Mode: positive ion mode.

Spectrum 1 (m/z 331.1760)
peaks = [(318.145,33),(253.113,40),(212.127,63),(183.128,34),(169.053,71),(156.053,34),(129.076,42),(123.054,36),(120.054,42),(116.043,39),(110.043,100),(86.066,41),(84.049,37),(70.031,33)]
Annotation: Formula: undetermined. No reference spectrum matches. It comes off at 124 s.

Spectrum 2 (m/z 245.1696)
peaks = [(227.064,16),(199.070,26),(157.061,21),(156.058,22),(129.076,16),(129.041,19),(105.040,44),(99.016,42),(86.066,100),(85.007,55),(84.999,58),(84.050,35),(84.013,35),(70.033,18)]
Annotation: Formula: undetermined. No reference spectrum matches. It comes off at 128 s.

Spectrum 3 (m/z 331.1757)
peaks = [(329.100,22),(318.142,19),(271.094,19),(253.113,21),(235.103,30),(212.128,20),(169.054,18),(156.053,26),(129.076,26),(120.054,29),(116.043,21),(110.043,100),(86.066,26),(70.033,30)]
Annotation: Formula: undetermined. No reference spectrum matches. It comes off at 129 s.

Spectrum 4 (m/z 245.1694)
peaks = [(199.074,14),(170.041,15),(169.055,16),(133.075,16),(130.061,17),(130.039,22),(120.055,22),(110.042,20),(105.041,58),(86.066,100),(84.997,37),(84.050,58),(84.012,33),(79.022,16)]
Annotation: Formula: undetermined. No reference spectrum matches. It comes off at 131 s.

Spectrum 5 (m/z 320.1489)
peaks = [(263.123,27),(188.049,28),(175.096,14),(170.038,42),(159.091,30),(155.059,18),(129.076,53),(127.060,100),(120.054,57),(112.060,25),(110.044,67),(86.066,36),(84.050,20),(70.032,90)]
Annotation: Low-mass fragments fit 159.091 C10H11N2+. Possible markers: 159.091 (tryptophan immonium). Formula: undetermined. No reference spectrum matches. It comes off at 131 s.

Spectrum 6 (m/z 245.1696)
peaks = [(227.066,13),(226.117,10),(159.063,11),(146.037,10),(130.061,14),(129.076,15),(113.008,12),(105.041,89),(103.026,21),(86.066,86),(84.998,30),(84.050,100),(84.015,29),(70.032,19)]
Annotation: Formula: undetermined. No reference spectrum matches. It comes off at 132 s.

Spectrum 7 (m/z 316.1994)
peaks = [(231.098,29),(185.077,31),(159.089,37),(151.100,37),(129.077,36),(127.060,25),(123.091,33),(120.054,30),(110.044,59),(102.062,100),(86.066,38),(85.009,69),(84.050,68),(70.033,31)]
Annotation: Formula: undetermined. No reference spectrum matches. It comes off at 139 s.

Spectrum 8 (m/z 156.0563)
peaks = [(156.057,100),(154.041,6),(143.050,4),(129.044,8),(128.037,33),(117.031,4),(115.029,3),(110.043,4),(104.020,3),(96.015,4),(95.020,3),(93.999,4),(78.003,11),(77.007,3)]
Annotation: Losses from the precursor: HCN to 129.044. Low-mass fragments fit 129.044 C8H5N2+. Formula: undetermined. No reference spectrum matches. It comes off at 139 s.

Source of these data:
Study organism: Several mushrooms species
MS platform: impact HD
Sample: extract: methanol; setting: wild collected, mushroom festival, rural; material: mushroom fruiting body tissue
Study: Mount Pisgah Mushrooms 2019 Samples
Tags: Mushrooms, Mount Pisgah
